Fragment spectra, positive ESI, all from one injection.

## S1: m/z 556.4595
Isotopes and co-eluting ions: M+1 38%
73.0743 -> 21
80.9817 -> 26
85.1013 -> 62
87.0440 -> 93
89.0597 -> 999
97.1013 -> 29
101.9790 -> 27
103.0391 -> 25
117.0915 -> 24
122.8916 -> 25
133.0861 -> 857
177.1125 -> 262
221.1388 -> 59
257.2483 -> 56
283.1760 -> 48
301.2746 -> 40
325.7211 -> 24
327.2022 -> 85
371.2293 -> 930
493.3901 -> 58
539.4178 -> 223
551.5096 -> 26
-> Small ions: 89.0597 C4H9O2+, 87.0440 C4H7O2+, 85.1013 C6H13+. Often a marker: 89.0597 (polyethylene glycol unit); isomers are possible. It comes off at 3.4 min. Collision energy 35.

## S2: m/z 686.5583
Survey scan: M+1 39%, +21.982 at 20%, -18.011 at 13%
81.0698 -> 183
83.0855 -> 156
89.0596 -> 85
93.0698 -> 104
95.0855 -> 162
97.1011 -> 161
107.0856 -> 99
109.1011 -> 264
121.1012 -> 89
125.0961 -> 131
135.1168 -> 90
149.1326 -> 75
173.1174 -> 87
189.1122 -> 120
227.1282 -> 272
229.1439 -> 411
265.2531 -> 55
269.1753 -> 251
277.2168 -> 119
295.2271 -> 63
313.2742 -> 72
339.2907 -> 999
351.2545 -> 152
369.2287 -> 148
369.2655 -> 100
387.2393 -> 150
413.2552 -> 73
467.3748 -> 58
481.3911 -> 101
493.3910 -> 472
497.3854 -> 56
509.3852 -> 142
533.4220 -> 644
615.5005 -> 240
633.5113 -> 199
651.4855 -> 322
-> Tentative composition C39H76NO8+. It comes off at 3.4 min. Collision energy 35.
Peak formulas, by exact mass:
- 633.5113: C39H69O6+ (2 H2O + NH3 lost)
- 615.5005: C39H67O5+ (H9NO3 lost)
- 497.3854: C29H53O6+
- 481.3911: C29H53O5+
- 467.3748: C28H51O5+
- 387.2393: C20H35O7+
- 369.2655: C24H35NO2+•
- 369.2287: C20H33O6+
- 351.2545: C21H35O4+
- 339.2907: C21H39O3+
- 313.2742: C19H37O3+
- 295.2271: C18H31O3+
- 277.2168: C18H29O2+
- 269.1753: C15H25O4+
- 265.2531: C18H33O+
- 229.1439: C12H21O4+
- 227.1282: C12H19O4+
- 189.1122: C9H17O4+
- 173.1174: C9H17O3+
- 149.1326: C11H17+
- 135.1168: C10H15+
- 125.0961: C8H13O+
- 121.1012: C9H13+
- 109.1011: C8H13+
- 107.0856: C8H11+
- 97.1011: C7H13+
- 95.0855: C7H11+
- 93.0698: C7H9+
- 83.0855: C6H11+
- 81.0698: C6H9+

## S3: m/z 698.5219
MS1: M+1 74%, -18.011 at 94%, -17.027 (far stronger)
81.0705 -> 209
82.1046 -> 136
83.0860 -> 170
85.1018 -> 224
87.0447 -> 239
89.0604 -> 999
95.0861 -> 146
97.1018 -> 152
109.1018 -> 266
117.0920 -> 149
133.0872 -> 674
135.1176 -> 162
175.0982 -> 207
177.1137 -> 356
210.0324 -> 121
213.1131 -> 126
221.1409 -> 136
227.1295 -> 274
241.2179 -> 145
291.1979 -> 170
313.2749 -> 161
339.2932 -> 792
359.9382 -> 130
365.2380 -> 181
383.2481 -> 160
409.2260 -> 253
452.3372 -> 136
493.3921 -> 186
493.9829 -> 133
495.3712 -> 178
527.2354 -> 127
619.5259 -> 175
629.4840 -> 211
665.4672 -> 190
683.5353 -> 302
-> Small ions: 109.1018 C8H13+, 97.1018 C7H13+, 95.0861 C7H11+, 89.0604 C4H9O2+, 87.0447 C4H7O2+, 85.1018 C6H13+, 83.0860 C6H11+, 81.0705 C6H9+. Often a marker: 89.0604 (polyethylene glycol unit); isomers are possible. It comes off at 3.4 min. Collision energy 35.

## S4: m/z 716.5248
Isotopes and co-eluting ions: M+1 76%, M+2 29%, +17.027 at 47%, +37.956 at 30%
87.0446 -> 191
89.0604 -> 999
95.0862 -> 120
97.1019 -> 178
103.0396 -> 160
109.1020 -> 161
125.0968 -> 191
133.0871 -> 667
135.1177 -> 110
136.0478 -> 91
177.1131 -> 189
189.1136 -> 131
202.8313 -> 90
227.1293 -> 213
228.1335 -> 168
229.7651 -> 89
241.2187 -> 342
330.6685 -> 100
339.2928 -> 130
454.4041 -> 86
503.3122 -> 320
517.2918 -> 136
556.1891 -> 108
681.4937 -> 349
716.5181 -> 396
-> Tentative composition C39H75NO8P+. It comes off at 3.4 min. Collision energy 35.
Peak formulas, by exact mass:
- 716.5181: C39H75NO8P+ (precursor)
- 517.2918: C26H46O8P+
- 503.3122: C26H48O7P+
- 339.2928: C24H37N+•
- 135.1177: C10H15+
- 125.0968: C8H13O+
- 109.1020: C8H13+
- 103.0396: C4H7O3+
- 97.1019: C7H13+
- 95.0862: C7H11+
- 87.0446: C4H7O2+

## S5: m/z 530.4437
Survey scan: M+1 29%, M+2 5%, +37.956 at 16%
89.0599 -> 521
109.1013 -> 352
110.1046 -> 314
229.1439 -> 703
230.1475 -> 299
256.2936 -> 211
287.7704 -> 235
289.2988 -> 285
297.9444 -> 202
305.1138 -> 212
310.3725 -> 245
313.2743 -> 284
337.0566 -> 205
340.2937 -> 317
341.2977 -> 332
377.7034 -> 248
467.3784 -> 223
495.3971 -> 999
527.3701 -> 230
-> Tentative composition C30H60NO6+. A better scan would help confirm this. Much of the strong signal is not assigned to this ion. It comes off at 3.4 min. Collision energy 35.

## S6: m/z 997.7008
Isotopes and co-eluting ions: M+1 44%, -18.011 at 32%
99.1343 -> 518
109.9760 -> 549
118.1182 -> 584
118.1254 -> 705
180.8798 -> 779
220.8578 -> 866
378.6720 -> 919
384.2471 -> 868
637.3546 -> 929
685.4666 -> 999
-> The ion is C50H102NaO17+. This ion alone may not settle the call. Much of the strong signal is not assigned to this ion. It comes off at 3.4 min. Collision energy 35.

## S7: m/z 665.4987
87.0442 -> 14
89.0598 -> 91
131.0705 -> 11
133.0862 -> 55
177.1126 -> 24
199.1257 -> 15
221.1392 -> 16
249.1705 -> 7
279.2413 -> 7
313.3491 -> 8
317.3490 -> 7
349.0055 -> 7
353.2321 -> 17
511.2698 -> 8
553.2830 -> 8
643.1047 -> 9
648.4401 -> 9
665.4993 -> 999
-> Tentative composition C37H70NaO8+. The spectrum may be mixed. It comes off at 3.4 min. Collision energy 35.
Peak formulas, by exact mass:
- 665.4993: C37H70NaO8+ (precursor)
- 353.2321: C20H33O5+
- 249.1705: C12H25O5+
- 131.0705: C6H11O3+
- 87.0442: C4H7O2+

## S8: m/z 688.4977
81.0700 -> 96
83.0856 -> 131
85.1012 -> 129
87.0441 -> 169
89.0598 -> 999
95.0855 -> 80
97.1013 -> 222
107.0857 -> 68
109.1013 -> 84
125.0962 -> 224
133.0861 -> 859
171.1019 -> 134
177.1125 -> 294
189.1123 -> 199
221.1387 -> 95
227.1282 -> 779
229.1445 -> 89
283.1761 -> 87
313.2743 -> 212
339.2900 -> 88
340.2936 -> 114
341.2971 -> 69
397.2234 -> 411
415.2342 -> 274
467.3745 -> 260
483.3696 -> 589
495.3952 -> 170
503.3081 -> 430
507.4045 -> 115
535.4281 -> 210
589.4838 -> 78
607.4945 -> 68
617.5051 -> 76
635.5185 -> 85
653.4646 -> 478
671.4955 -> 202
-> The ion is C37H70NO10+. A better scan would help confirm this. It comes off at 3.4 min. Collision energy 35.
Peak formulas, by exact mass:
- 671.4955: C37H69NO9+•
- 653.4646: C37H65O9+ (H2O + NH3 lost)
- 507.4045: C31H55O5+
- 503.3081: C25H45NO9+•
- 483.3696: C28H51O6+
- 467.3745: C28H51O5+
- 415.2342: C21H35O8+
- 339.2900: C21H39O3+
- 313.2743: C19H37O3+
- 283.1761: C12H27O7+
- 229.1445: C12H21O4+
- 227.1282: C12H19O4+
- 189.1123: C9H17O4+
- 171.1019: C9H15O3+
- 125.0962: C8H13O+
- 109.1013: C8H13+
- 107.0857: C8H11+
- 97.1013: C7H13+
- 95.0855: C7H11+
- 87.0441: C4H7O2+
- 85.1012: C6H13+
- 83.0856: C6H11+
- 81.0700: C6H9+

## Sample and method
Organism or sample type: Homo sapiens
Instrument: Obitrap ID-X Tribrid
Run details: decomposition stage: Fresh; time: 2-10 days (fresh, pre-placement); clinical group: deceased body donor; material: tibial bone; method: reversed-phase C18, positive ESI, lipidomics
Data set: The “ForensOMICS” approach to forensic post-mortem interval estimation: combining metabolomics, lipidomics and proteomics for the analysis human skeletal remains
